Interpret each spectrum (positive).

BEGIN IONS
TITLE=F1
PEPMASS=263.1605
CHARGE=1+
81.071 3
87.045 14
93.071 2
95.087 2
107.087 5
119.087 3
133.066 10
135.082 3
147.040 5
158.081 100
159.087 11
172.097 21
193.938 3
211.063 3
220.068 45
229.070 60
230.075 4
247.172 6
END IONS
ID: Ion formula probably C11H23N2O5+. A better scan would help confirm this. RT = 287 s

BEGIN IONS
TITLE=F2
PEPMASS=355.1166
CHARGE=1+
90.978 2
107.049 5 C7H7O+
119.049 11 C8H7O+
147.044 100 C9H7O2+
148.049 13
211.078 4
220.937 3
271.096 5 C16H15O4+ (C4H4O2 lost)
308.904 3
END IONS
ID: C20H19O6+; most likely C20H18O6 as [M+H]+. No structure assigned. Likely class: Cinnamic acids and derivatives. RT = 288 s

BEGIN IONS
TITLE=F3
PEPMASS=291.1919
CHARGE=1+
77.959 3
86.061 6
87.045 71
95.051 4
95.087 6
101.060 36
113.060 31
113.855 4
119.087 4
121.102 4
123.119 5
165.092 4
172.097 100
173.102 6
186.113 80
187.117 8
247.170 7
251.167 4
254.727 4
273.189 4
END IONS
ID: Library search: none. Formula candidates: C13H27N2O5+ (66% of fragment height). Low-mass fragments fit 87.045 C4H7O2+, 86.061 C4H8NO+. RT = 289 s

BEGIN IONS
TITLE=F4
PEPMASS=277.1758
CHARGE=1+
81.071 2
86.061 4
87.045 57 C4H7O2+
88.049 3
91.055 6 C7H7+
95.087 3
109.102 3
133.066 5
149.023 9 C8H5O3+
158.083 4
172.097 100 C8H14NO3+
173.100 11
277.178 7 precursor
END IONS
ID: Ion formula probably C12H25N2O5+. RT = 290 s

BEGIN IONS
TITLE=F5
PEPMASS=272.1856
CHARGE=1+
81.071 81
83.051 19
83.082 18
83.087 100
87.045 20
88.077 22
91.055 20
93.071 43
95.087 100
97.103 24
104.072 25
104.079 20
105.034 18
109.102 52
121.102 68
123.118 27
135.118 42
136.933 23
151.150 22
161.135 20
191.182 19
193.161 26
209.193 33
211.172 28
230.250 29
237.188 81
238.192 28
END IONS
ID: Ion formula probably C14H26NO4+. A better scan would help confirm this. RT = 291 s

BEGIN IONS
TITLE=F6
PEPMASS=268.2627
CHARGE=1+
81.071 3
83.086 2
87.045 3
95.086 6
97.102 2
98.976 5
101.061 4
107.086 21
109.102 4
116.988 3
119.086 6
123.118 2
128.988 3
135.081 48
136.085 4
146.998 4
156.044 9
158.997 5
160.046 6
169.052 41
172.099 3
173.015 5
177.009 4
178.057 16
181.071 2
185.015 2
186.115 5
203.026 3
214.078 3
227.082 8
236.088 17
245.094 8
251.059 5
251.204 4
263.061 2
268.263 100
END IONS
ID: Ion formula probably C17H34NO+. May be an in-source fragment. RT = 292 s

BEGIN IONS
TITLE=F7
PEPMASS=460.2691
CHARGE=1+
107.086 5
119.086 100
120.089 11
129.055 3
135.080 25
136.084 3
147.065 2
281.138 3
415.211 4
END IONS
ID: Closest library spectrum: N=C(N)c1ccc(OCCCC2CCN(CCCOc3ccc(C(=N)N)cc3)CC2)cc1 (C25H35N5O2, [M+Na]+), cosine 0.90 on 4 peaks; too weak to name it. Formula: undetermined. Low-mass fragments fit 119.086 C9H11+, 107.086 C8H11+. RT = 292 s

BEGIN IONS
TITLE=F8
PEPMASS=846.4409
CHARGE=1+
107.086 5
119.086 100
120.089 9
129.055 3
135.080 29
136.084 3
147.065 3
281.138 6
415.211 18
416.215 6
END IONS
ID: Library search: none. Formula: undetermined. Low-mass fragments fit 119.086 C9H11+, 107.086 C8H11+. RT = 293 s

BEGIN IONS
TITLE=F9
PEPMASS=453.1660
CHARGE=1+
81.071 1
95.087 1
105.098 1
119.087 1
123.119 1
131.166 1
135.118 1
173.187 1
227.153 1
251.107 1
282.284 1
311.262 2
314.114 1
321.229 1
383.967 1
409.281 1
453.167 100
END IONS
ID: Ion formula probably C24H30KO6+. A better scan would help confirm this. RT = 294 s

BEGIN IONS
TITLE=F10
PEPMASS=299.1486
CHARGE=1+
79.055 6 C6H7+
81.070 11 C6H9+
82.066 5
83.050 24 C5H7O+
83.087 15 C6H11+
85.029 22 C4H5O2+
87.045 7 C4H7O2+
91.056 8
93.071 5
95.086 17 C7H11+
97.103 4
99.045 6 C5H7O2+
103.041 10
107.086 49 C8H11+
108.091 5
109.102 9 C8H13+
111.044 28 C6H7O2+
113.060 10 C6H9O2+
119.086 9 C9H11+
121.103 5
127.041 5
129.055 49 C6H9O3+
135.080 100 C9H11O+
136.084 11
147.065 24 C6H11O4+
165.076 18 C6H13O5+
195.066 7 C10H11O4+
250.257 7
251.261 5
262.257 5
268.263 54
269.267 12
270.283 4
280.263 73
281.267 47
282.279 21
END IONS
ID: C15H23O6+; most likely C15H22O6 as [M+H]+. No structure assigned. A better scan would help confirm this. RT = 294 s.
Ranked candidates for C15H22O6 [M+H]+: Cc1ccc(C2OCC(O)C(C(O)C(O)CO)O2)cc1C 0.12; Cc1ccc(C2OC(CO)C(O)C(C(O)CO)O2)cc1C 0.10; Cc1ccc(C2OCC(O)C(C(O)C(O)CO)O2)c(C)c1 0.05; none of these 0.73

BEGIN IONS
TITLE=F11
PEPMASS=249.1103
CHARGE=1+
79.056 15
81.071 41 C6H9+
82.030 2
82.075 2
84.045 3
86.061 4
87.020 4
87.045 2 C4H7O2+
91.055 2 C7H7+
93.072 2
95.086 3 C7H11+
105.071 2 C8H9+
107.086 14 C8H11+
108.090 3
116.986 2
119.079 2
119.086 7 C9H11+
121.102 3 C9H13+
123.118 2 C9H15+
126.960 2
128.987 3
130.026 4
133.066 3 C9H9O+
133.103 3
135.081 39 C9H11O+
136.084 14
156.045 3
158.998 3
161.065 2
169.054 12
170.056 14
171.050 3
178.059 4
203.042 3
209.031 2
249.109 100 precursor
END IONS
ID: Ion formula probably C12H18NaO4+. RT = 294 s

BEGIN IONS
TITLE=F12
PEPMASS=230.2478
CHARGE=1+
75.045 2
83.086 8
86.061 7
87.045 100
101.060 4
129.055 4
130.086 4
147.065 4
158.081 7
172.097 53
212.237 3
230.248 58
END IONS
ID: Ion formula probably C14H32NO+. This spectrum alone may not be enough to confirm it. Much of the strong signal is not assigned to this ion. RT = 297 s

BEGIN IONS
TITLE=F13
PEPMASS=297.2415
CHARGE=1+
79.055 11 C6H7+
81.070 30 C6H9+
83.051 5
83.087 11
85.103 6 C6H13+
91.056 6 C7H7+
93.070 16 C7H9+
95.086 39 C7H11+
97.066 6
97.103 11
105.071 5
107.086 13 C8H11+
109.102 17 C8H13+
111.118 5
119.087 7
121.101 20 C9H13+
123.117 13 C9H15+
133.065 9 C9H9O+
133.101 9 C10H13+
135.082 6
135.119 9
137.134 4
139.112 9 C9H15O+
149.134 7
161.135 5
243.214 4
250.253 9
261.221 16 C18H29O+ (2 H2O lost)
262.258 6
268.263 50
279.203 4
279.231 39 C18H31O2+ (H2O lost)
280.237 11
280.263 100
281.267 13
282.284 7
END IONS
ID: Composition C18H33O3+; not identified further. RT = 298 s

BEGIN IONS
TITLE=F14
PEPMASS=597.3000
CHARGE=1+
79.056 6
81.070 25 C6H9+
83.087 6 C6H11+
91.056 5 C7H7+
93.070 9 C7H9+
95.086 21 C7H11+
97.102 7 C7H13+
107.087 5
109.102 13 C8H13+
119.087 4
121.103 6
123.117 7 C9H15+
133.103 2
135.119 5
137.134 2
147.119 4
161.134 4
175.150 2
263.242 4
337.236 3
337.274 100 C21H37O3+
338.277 25
END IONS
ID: Tentatively the lipid LPI 18:2 (C27H49O12P, [M+H]+). RT = 298 s

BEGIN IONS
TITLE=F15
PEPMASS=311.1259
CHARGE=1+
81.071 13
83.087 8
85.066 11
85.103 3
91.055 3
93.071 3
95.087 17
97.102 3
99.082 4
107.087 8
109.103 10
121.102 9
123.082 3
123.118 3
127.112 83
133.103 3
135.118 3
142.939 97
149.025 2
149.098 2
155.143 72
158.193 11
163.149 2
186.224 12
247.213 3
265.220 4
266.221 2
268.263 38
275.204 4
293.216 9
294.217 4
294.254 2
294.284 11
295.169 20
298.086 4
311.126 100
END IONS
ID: Ion formula probably C14H19N2O6+. This spectrum alone may not be enough to confirm it. RT = 300 s

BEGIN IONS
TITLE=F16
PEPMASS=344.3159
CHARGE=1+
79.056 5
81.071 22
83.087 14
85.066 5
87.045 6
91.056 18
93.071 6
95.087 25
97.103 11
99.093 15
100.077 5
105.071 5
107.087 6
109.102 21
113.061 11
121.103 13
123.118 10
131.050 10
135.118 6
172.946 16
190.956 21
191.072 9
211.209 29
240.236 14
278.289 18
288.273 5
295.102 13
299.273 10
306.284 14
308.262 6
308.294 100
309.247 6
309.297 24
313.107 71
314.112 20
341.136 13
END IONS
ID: Composition C20H42NO3+; not identified further. Much of the strong signal is not assigned to this ion. RT = 300 s

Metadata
Organism: Zea mays
Instrument: Q-Exactive
Health: infected
Method: Q-Exactive LC-MS/MS
Title: 3D-Maize I
